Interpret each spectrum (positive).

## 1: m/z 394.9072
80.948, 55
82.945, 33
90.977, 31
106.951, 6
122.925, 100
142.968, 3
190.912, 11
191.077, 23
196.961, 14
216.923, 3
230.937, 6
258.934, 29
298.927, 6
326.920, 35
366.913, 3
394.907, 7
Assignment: Reads as inorganic or metal-containing ion. Estimated probability 0.80. Retention time: 36 s.

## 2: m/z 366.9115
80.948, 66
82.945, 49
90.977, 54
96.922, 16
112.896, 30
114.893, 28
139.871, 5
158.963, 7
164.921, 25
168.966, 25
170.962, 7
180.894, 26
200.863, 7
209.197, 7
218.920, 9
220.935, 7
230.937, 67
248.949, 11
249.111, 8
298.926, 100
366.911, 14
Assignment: Reads as inorganic or metal-containing ion. Estimated probability 0.65. Retention time: 36 s.

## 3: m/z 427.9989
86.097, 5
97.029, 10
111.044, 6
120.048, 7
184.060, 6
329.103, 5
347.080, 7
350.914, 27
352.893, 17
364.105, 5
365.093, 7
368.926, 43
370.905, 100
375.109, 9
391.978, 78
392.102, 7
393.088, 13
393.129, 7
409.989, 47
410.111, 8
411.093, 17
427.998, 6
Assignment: Neutral losses: H2O to 409.989, 2 H2O to 391.978, C3H9N to 368.926. By mass alone: 111.044 C6H7O2+, 97.029 C5H5O2+. Retention time: 54 s.

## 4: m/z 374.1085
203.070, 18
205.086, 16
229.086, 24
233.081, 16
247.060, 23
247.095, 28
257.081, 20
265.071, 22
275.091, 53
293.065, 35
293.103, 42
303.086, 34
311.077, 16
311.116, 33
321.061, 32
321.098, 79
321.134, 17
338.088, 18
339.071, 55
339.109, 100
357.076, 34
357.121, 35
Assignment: Likely formula C15H16O10 ([M+NH4]+, ion C15H20NO10+). Retention time: 82 s.

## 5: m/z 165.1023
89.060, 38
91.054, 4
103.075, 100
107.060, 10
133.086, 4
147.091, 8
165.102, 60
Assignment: The ion is C9H13N2O+. A better scan would help confirm this. Some main peaks are unassigned, so the spectrum may be mixed. Retention time: 127 s.

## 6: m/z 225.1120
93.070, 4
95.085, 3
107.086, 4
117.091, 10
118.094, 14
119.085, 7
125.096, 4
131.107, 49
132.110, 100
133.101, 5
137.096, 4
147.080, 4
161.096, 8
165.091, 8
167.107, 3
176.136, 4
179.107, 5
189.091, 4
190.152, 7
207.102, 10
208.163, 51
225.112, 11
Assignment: Likely formula C12H16O4 ([M+H]+, ion C12H17O4+). Some main peaks are unassigned, so the spectrum may be mixed. Retention time: 278 s.

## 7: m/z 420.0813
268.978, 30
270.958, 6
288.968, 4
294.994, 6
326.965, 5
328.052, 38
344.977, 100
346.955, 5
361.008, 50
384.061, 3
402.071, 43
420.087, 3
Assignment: Neutral losses: H2O to 402.071, C3H9N to 361.008. Candidate ion formulas, none certain: C16H23ClN3O4S2+, score 0.33. Retention time: 304 s.

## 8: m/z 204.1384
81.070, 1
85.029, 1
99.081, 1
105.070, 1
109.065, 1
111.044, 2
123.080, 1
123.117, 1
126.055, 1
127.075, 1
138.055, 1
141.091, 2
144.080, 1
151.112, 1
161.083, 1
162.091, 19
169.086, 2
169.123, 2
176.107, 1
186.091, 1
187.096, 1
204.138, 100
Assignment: Tentative composition C13H18NO+. Estimated probability 0.73. Retention time: 314 s.
Peak formulas, by exact mass: 204.138 precursor; 176.107 C11H14NO+ (loss of C2H4); 162.091 C10H12NO+ (loss of C3H6); 151.112 C10H15O+ (loss of C3H3N); 144.080 C10H10N+ (loss of C3H8O); 123.117 C9H15+ (loss of C4H3NO); 109.065 C7H9O+ (loss of C6H9N); 81.070 C6H9+

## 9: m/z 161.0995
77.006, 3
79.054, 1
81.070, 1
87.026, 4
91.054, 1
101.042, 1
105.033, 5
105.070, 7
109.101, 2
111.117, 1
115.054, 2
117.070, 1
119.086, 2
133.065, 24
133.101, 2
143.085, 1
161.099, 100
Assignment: By mass alone: 111.117 C8H15+. Retention time: 337 s.

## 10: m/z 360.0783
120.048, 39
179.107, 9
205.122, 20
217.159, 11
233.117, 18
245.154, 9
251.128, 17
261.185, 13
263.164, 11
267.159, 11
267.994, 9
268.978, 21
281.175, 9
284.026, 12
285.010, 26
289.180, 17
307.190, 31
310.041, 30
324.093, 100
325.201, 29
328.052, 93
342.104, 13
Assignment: Neutral losses: CH4O to 328.052. Retention time: 344 s.

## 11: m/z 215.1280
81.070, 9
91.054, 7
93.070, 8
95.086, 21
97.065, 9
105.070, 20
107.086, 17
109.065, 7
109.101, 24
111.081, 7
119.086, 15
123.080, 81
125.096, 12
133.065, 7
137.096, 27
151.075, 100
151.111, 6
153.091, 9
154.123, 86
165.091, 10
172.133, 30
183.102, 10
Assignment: Likely formula C11H18O4 ([M+H]+, ion C11H19O4+). Estimated probability 0.89. Retention time: 344 s.
Peak formulas, by exact mass: 183.102 C10H15O3+ (loss of CH4O); 165.091 C10H13O2+ (loss of CH6O2); 153.091 C9H13O2+ (loss of C2H6O2); 151.111 C10H15O+ (loss of CH2O2 + H2O); 151.075 C9H11O2+ (loss of C2H8O2); 137.096 C9H13O+ (loss of C2H6O3); 133.065 C9H9O+ (loss of C2H10O3); 125.096 C8H13O+ (loss of C3H6O3); 123.080 C8H11O+ (loss of C3H8O3); 119.086 C9H11+ (loss of C2H8O4); 111.081 C7H11O+; 109.101 C8H13+; 109.065 C7H9O+; 107.086 C8H11+; 105.070 C8H9+; 97.065 C6H9O+; 95.086 C7H11+; 93.070 C7H9+; 91.054 C7H7+; 81.070 C6H9+

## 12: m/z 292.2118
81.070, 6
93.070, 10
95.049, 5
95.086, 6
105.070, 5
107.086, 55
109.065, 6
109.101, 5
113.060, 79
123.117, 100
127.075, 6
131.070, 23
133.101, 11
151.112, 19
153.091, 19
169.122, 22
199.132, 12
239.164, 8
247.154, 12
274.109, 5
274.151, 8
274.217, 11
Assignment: Tentative composition C14H30NO5+. Estimated probability 0.76. Retention time: 360 s.
Peak formulas, by exact mass: 247.154 C12H23O5+ (loss of C2H7N); 239.164 C14H23O3+ (loss of 2 H2O + NH3); 199.132 C11H19O3+ (loss of C3H11NO2); 153.091 C9H13O2+; 151.112 C10H15O+; 133.101 C10H13+; 131.070 C6H11O3+; 127.075 C7H11O2+; 123.117 C9H15+; 113.060 C6H9O2+; 109.101 C8H13+; 109.065 C7H9O+; 107.086 C8H11+; 105.070 C8H9+; 95.086 C7H11+; 95.049 C6H7O+; 93.070 C7H9+; 81.070 C6H9+

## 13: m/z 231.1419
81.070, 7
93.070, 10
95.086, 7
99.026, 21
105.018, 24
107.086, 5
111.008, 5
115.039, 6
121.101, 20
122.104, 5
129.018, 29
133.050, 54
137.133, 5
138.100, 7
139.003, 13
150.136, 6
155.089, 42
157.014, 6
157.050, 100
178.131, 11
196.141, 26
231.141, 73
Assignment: By mass alone: 137.133 C10H17+, 95.086 C7H11+, 81.070 C6H9+. Retention time: 417 s.

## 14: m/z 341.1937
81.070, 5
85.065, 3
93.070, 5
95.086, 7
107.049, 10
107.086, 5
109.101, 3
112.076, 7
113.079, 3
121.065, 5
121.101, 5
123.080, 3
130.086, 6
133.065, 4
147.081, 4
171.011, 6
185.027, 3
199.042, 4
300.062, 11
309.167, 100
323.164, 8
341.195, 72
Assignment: Tentative composition C16H30NaO6+. Estimated probability 0.56. Retention time: 550 s.
Peak formulas, by exact mass: 341.195 precursor; 309.167 C15H26NaO5+ (loss of CH4O); 121.101 C9H13+; 121.065 C8H9O+; 107.086 C8H11+; 107.049 C7H7O+; 95.086 C7H11+; 93.070 C7H9+; 81.070 C6H9+

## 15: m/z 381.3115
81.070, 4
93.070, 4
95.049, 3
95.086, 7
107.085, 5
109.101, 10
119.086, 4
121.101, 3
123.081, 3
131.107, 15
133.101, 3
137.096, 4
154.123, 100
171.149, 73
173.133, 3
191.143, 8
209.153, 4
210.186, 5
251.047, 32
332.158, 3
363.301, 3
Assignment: Tentative composition C22H41N2O3+. Estimated probability 0.78. Retention time: 596 s.
Peak formulas, by exact mass: 210.186 C13H24NO+; 191.143 C13H19O+; 171.149 C9H19N2O+; 154.123 C9H16NO+; 137.096 C9H13O+; 131.107 C7H15O2+; 109.101 C8H13+; 107.085 C8H11+; 95.086 C7H11+; 93.070 C7H9+

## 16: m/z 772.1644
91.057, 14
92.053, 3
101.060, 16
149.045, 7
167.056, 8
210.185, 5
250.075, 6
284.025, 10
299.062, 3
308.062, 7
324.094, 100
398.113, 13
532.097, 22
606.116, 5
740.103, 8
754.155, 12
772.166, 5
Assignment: Neutral losses: H2O to 754.155. By mass alone: 101.060 C5H9O2+. Retention time: 638 s.

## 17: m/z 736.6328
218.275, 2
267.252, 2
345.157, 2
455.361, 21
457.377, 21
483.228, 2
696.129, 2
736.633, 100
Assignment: Candidate ion formulas, none certain: C40H87N3O6P+, score 0.09. Retention time: 769 s.

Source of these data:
Source given for the study: environmental samples
Instrument: Q Exactive
Study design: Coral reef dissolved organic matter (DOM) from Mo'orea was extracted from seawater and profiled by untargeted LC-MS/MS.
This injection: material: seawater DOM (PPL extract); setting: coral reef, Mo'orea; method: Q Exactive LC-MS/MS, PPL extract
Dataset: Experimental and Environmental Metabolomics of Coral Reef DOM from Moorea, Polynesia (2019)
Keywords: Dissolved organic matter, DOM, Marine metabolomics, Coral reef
